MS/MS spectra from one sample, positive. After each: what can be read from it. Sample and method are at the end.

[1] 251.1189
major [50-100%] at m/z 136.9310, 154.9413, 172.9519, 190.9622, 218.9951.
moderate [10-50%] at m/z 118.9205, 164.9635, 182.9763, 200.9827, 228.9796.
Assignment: Likely inorganic or metal-containing ion. (p = 0.80). Elutes at 7.4 min.

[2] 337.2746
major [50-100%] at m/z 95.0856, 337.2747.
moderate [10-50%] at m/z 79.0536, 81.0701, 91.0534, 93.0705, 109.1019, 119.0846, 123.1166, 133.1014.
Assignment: A weak lead: MG 18:2, C21H38O4, [M+H-H2O]+. (p = 0.57). Elutes at 7.4 min.
Peaks: 337.2747 = precursor | 133.1014 = C10H13+ | 123.1166 = C9H15+ | 119.0846 = C9H11+ | 109.1019 = C8H13+ | 95.0856 = C7H11+ | 93.0705 = C7H9+ | 91.0534 = C7H7+ | 81.0701 = C6H9+ | 79.0536 = C6H7+

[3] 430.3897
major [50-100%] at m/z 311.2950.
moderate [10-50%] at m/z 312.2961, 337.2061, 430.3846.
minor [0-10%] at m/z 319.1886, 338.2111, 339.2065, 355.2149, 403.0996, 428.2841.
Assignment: Ion formula probably C25H52NO4+. (p = 0.71). Elutes at 8.1 min.
Peaks: 430.3846 = precursor | 311.2950 = C20H39O2+

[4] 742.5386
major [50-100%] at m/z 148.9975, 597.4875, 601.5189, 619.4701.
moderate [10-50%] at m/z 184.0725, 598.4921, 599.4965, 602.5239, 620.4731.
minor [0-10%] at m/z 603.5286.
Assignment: Composition C41H77NO8P+; not identified further. Class: Glycerophospholipids. This scan alone may not settle the call. (p = 0.96). Elutes at 10.0 min.
Peaks: 619.4701 = C34H68O7P+ | 601.5189 = C39H69O4+ | 184.0725 = C5H15NO4P+

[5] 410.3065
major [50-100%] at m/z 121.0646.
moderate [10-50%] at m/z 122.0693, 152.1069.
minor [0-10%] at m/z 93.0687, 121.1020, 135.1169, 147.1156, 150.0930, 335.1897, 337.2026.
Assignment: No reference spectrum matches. Formula candidates: C27H40NO2+ 0.62. Top candidate: [M+H]+ of C27H39NO2. Under C27H40NO2+: assigned ions: 152.1069 C9H14NO+, 135.1169 C10H15+, 121.1020 C9H13+, 121.0646 C8H9O+. Elutes at 8.2 min.

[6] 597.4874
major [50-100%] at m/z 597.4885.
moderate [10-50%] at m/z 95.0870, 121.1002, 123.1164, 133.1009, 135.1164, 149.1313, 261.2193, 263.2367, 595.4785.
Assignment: Ion C39H65O4+, likely [M+H-H2O]+ of C39H66O5; structure open. This scan alone may not settle the call. (p = 0.82). Elutes at 9.8 min.
Peaks: 597.4885 = precursor | 263.2367 = C18H31O+ | 135.1164 = C10H15+ | 133.1009 = C10H13+ | 123.1164 = C9H15+ | 121.1002 = C9H13+

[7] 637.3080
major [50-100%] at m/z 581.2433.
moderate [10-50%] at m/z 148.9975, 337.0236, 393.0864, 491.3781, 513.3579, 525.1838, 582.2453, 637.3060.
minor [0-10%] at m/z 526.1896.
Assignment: Ion formula probably C33H51O8P2+. (p = 0.58). Elutes at 8.8 min.
Peaks: 637.3060 = precursor | 581.2433 = C29H43O8P2+ | 513.3579 = C32H49O5+ | 393.0864 = C15H23O8P2+ | 337.0236 = C11H15O8P2+
Chance of each structure for C33H50O8P2 [M+H]+: CC(C)(C)c1ccc(OP2(=O)OCC3(CO2)COP(=O)(Oc2ccc(C(C)(C)C)cc2C(C)(C)C)OC3)c(C(C)(C)C)c1: 47% | something else: 53%

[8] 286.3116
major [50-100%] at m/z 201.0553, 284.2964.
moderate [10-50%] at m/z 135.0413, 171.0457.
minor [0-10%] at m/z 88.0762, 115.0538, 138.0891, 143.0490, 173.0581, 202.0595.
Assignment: Ion formula probably C18H40NO+. The call may need more than this one scan. Elutes at 9.0 min.

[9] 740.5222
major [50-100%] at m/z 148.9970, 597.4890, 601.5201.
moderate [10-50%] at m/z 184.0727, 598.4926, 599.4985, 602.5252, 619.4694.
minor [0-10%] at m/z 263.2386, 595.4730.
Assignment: Ion formula probably C41H75NO8P+. Class: Glycerophospholipids. (p = 0.88). Elutes at 9.9 min.
Peaks: 619.4694 = C34H68O7P+ | 601.5201 = C39H69O4+ | 597.4890 = C39H65O4+ | 595.4730 = C39H63O4+ | 184.0727 = C5H15NO4P+

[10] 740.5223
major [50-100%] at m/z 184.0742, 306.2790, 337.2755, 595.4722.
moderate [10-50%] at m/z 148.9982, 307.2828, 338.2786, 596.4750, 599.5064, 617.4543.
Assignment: Ion formula probably C41H75NO8P+. Class: Glycerophospholipids. (p = 0.60). Elutes at 9.2 min.
Peaks: 617.4543 = C34H66O7P+ | 595.4722 = C39H63O4+ | 337.2755 = C24H35N+• | 306.2790 = C20H36NO+ | 184.0742 = C5H15NO4P+

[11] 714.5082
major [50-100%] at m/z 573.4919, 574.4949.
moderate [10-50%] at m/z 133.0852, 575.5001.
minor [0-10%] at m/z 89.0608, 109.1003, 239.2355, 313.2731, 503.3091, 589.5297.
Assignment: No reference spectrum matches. No confident formula. Elutes at 8.4 min.

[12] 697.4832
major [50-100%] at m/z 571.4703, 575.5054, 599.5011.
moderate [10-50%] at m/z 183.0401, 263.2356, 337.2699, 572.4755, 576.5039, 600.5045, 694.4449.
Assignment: [M+H]+ of C39H69O8P; a weak lead is CCC=CCC=CCC=CCCCCCCCC(=O)OC(COC(=O)CCCCCCCC=CCCCCCC)COP(=O)(O)OCC or something close to it. Class: Glycerophospholipids. (p = 0.52). Elutes at 9.6 min.
Peaks: 599.5011 = C39H67O4+ | 575.5054 = C37H67O4+ | 571.4703 = C37H63O4+
Chance of each structure for C39H69O8P [M+H]+: CCC=CCC=CCC=CCCCCCCCC(=O)OC(COC(=O)CCCCCCCC=CCCCCCC)COP(=O)(O)OCC: 34% | CCC=CCC=CCC=CCCCCCCCCCC(=O)OC(COC(=O)CCCCCCCC=CCCCC)COP(=O)(O)OCC: 6% | CCC=CCC=CCC=CCCCCCCCC(=O)OCC(COP(=O)(O)OCC)OC(=O)CCCCCCCC=CCCCCCC (in silico): 4% | something else: 56%

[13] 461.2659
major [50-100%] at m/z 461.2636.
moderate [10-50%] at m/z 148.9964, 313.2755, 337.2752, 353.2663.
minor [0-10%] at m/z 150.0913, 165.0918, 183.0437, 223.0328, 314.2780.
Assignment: Composition C21H43NaO7P+; not identified further. This ion alone may not settle the call. Elutes at 7.9 min.

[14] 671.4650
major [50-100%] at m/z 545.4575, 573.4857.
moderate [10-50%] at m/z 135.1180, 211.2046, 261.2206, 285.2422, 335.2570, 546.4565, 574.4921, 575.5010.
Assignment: [M+H]+ of C37H67O8P; a weak lead is CCC=CCC=CCC=CCCCCCCCC(=O)OC(COC(=O)CCCCCCCCCCCCC)COP(=O)(O)OCC or something close to it. Class: Glycerophospholipids. (p = 0.52). Elutes at 9.5 min.
Peaks: 575.5010 = C37H67O4+ | 573.4857 = C37H65O4+ | 545.4575 = C35H61O4+ | 335.2570 = C21H35O3+ | 285.2422 = C17H33O3+ | 261.2206 = C18H29O+ | 211.2046 = C14H27O+
Chance of each structure for C37H67O8P [M+H]+: CCC=CCC=CCC=CCCCCCCCC(=O)OC(COC(=O)CCCCCCCCCCCCC)COP(=O)(O)OCC: 52% | CCC=CCC=CCC=CCCCCCC(=O)OC(COC(=O)CCCCCCCCCCCCCCC)COP(=O)(O)OCC: 5% | something else: 43%

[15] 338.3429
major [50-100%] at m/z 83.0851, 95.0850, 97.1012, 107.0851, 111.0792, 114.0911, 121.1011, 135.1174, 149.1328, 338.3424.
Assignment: Ion C22H44NO+, likely [M+H]+ of C22H43NO; structure open. (p = 0.96). Elutes at 9.8 min.
Peaks: 338.3424 = precursor | 149.1328 = C11H17+ | 135.1174 = C10H15+ | 121.1011 = C9H13+ | 114.0911 = C6H12NO+ | 107.0851 = C8H11+ | 97.1012 = C7H13+ | 95.0850 = C7H11+ | 83.0851 = C6H11+

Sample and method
Source given for the study: food metagenome
Instrument: maXis
Method: dilution 1x
Extract: ethanol
Title: GFOP - Food - Plate16 fruit/veg
MassIVE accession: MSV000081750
